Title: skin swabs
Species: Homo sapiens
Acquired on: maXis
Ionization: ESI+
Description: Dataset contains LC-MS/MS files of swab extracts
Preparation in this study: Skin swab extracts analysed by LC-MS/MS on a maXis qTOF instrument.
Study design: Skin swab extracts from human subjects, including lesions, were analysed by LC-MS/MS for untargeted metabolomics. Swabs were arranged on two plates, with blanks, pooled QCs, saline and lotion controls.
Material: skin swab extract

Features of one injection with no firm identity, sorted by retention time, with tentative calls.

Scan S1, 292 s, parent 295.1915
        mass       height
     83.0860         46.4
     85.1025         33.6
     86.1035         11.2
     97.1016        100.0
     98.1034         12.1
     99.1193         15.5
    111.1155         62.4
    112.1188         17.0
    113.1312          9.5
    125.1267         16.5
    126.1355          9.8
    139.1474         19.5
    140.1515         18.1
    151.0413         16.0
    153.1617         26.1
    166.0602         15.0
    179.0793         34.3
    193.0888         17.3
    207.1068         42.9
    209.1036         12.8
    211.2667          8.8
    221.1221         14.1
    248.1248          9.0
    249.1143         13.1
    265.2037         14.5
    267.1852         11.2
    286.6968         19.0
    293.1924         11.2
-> Best ion formula, uncertain: C17H27O4+. This ion alone may not settle the call. Much of the strong signal is not assigned to this ion.

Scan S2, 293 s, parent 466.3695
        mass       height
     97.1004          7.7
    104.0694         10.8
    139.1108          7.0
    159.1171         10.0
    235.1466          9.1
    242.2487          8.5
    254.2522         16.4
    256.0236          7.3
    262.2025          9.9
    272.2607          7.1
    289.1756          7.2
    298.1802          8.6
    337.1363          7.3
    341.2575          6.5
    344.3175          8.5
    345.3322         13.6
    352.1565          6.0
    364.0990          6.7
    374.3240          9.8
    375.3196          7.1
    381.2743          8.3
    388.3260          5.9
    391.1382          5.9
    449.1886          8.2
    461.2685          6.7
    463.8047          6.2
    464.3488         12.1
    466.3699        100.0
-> Mass differences fit C6H6 to 388.3260. Fragments with one fitting formula: 104.0694 C4H10NO2+, 97.1004 C7H13+.

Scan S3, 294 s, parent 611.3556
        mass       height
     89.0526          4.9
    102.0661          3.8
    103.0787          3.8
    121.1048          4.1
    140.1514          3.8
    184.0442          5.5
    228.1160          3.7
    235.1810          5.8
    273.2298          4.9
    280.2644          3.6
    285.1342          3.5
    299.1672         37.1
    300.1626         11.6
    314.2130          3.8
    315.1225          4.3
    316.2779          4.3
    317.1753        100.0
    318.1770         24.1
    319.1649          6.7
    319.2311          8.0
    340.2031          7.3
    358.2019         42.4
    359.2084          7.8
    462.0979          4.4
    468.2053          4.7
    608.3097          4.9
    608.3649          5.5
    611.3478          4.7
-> Best ion formula, uncertain: C28H60NaO8S2+. This ion alone may not settle the call.
Assigned peaks: m/z 359.2084 C17H36NaO2S2+ | m/z 319.2311 C17H35O3S+

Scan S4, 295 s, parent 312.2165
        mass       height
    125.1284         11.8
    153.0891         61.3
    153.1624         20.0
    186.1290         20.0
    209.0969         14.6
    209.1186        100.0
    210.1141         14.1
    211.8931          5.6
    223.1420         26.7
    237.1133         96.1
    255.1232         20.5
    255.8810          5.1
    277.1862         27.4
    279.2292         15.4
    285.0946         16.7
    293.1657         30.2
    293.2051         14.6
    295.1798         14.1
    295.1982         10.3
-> Best ion formula, uncertain: C17H30NO4+. This ion alone may not settle the call.

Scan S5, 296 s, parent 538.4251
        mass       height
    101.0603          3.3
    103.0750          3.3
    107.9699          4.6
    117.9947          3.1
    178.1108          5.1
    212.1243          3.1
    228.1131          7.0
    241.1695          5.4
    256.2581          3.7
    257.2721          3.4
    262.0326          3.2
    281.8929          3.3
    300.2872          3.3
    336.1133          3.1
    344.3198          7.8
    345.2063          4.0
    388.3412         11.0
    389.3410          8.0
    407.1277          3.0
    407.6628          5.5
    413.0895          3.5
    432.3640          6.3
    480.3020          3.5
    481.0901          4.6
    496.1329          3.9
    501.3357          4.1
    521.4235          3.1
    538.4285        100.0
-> Best ion formula, uncertain: C28H60NO8+. This scan alone may not settle the call.

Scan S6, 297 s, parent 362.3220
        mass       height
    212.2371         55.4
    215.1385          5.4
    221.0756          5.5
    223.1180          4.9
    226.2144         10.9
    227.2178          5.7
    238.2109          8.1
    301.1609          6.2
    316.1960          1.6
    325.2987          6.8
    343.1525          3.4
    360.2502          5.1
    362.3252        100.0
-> Tentatively 2-[2-[2-[2-(dodecylamino)ethoxy]ethoxy]ethoxy]ethanol, CCCCCCCCCCCCNCCOCCOCCOCCO or a related isomer (C20H43NO4, [M+H]+). This scan alone may not settle the call.
Assigned peaks: m/z 362.3252 C20H44NO4+ precursor | m/z 212.2371 C14H30N+
Ranked candidates for C20H43NO4 [M+H]+: 2-[2-[2-[2-(dodecylamino)ethoxy]ethoxy]ethoxy]ethanol, CCCCCCCCCCCCNCCOCCOCCOCCO (0.62) | none of these (0.38)

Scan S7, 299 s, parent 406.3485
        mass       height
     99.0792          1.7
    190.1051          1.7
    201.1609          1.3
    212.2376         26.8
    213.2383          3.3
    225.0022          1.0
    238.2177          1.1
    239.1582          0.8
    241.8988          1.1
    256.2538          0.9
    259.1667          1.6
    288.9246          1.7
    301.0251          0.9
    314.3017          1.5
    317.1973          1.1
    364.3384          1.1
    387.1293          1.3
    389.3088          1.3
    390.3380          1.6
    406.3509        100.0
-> Likely formula C22H47NO5 ([M+H]+, ion C22H48NO5+). This scan alone may not settle the call.
Assigned peaks: m/z 406.3509 C22H48NO5+ precursor | m/z 314.3017 C19H40NO2+ | m/z 212.2376 C14H30N+ | m/z 190.1051 C8H16NO4+ | m/z 99.0792 C6H11O+
Ranked candidates for C22H47NO5 [M+H]+: CCCCCCCCCCCCNCCOCCOCCOCCOCCO (in silico) (0.17) | none of these (0.83)

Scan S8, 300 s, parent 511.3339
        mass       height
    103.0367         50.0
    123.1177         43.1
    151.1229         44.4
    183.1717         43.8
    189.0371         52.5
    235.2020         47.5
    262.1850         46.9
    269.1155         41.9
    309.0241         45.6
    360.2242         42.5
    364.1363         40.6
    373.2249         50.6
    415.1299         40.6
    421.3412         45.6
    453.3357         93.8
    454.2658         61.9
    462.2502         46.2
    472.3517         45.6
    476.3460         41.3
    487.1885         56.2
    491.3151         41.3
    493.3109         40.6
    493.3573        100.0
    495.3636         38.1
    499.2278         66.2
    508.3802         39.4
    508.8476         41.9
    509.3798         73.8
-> Best ion formula, uncertain: C30H48NaO5+. This ion alone may not settle the call.

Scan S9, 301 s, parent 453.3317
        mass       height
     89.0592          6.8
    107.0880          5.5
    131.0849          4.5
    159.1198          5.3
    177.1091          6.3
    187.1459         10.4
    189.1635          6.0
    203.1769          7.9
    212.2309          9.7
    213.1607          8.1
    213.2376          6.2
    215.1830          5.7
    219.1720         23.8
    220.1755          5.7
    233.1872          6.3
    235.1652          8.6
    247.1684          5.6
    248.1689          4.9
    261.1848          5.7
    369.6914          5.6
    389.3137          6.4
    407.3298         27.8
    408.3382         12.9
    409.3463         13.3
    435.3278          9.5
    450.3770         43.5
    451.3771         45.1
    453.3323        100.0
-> Ion formula C30H45O3+; adduct and structure open. This scan alone may not settle the call.

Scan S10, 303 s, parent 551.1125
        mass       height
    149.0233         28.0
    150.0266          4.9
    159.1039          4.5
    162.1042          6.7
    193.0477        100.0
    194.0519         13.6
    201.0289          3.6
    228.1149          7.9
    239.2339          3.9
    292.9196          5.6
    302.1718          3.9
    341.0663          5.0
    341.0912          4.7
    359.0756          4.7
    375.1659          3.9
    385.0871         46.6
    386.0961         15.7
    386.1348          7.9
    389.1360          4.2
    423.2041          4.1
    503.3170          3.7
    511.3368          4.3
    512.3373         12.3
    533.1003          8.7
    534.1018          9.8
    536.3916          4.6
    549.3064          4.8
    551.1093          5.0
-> Likely formula C28H22O12 ([M+H]+, ion C28H23O12+).
Assigned peaks: m/z 389.1360 C24H21O5+ | m/z 359.0756 C18H15O8+ | m/z 341.0663 C18H13O7+ | m/z 193.0477 C10H9O4+ | m/z 149.0233 C8H5O3+
Ranked candidates for C28H22O12 [M+H]+: O=C(O)c1ccc(C(=O)OCCOC(=O)c2ccc(C(=O)OCCOC(=O)c3ccc(C(=O)O)cc3)cc2)cc1 (0.43) | none of these (0.57)

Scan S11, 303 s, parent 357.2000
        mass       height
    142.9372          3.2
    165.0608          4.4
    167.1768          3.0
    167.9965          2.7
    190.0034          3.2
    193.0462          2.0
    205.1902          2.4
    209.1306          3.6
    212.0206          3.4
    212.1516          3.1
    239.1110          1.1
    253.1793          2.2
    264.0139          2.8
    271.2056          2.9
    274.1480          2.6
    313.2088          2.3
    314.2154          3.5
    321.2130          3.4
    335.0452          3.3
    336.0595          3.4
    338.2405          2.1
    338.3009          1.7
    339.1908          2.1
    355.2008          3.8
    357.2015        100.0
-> Ion formula C20H30NaO4+; adduct and structure open. This ion alone may not settle the call.

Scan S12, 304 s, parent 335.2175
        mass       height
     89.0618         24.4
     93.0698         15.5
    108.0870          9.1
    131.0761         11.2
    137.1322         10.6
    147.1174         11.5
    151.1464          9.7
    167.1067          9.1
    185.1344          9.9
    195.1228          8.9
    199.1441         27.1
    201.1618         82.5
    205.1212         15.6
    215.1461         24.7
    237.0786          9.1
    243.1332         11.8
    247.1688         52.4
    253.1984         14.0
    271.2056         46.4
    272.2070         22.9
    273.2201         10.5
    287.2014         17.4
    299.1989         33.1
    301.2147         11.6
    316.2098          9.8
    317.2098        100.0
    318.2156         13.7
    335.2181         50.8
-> Likely formula C20H30O4 ([M+H]+, ion C20H31O4+). This scan alone may not settle the call.
Assigned peaks: m/z 335.2181 C20H31O4+ precursor | m/z 317.2098 C20H29O3+ | m/z 299.1989 C20H27O2+ | m/z 287.2014 C19H27O2+ | m/z 273.2201 C19H29O+ | m/z 271.2056 C19H27O+ | m/z 247.1688 C16H23O2+ | m/z 205.1212 C13H17O2+ | m/z 201.1618 C15H21+ | m/z 185.1344 C14H17+ | m/z 167.1067 C10H15O2+ | m/z 151.1464 C11H19+ | m/z 147.1174 C11H15+ | m/z 137.1322 C10H17+ | m/z 93.0698 C7H9+

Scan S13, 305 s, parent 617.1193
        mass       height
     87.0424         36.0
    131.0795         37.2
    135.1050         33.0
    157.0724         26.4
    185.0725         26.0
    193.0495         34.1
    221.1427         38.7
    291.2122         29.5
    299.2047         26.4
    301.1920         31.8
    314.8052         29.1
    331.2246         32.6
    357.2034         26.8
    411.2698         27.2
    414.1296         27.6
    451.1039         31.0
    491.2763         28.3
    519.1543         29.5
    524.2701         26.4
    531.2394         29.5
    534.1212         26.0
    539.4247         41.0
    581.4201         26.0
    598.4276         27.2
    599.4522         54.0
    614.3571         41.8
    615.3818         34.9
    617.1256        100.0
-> Best ion formula, uncertain: C30H26NaO13+. This ion alone may not settle the call. Much of the strong signal is not assigned to this ion.

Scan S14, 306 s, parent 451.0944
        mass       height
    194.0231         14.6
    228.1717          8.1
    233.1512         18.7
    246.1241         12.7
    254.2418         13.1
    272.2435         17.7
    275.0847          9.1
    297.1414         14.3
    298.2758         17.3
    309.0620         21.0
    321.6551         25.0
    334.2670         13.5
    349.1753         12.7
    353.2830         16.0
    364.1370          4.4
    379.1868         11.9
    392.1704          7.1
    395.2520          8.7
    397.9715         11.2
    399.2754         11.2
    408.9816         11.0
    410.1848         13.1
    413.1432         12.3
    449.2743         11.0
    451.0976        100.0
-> Best ion formula, uncertain: C22H20NaO9+. This ion alone may not settle the call. Much of the strong signal is not assigned to this ion.

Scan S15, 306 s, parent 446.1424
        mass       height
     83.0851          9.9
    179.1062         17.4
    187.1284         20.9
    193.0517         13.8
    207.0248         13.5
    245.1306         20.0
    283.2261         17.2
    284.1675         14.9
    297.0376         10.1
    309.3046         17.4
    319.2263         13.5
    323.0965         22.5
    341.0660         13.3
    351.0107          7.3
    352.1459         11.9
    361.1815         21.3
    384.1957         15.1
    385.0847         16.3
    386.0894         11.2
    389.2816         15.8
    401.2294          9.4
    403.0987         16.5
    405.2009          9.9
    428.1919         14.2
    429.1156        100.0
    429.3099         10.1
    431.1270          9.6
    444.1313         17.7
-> Best ion formula, uncertain: C22H24NO9+. Class: Carboxylic acids and derivatives. This scan alone may not settle the call.
Assigned peaks: m/z 429.1156 C22H21O9+ | m/z 403.0987 C20H19O9+ | m/z 386.0894 C19H16NO8+ | m/z 341.0660 C18H13O7+ | m/z 297.0376 C16H9O6+ | m/z 245.1306 C19H17+ | m/z 179.1062 C11H15O2+ | m/z 83.0851 C6H11+
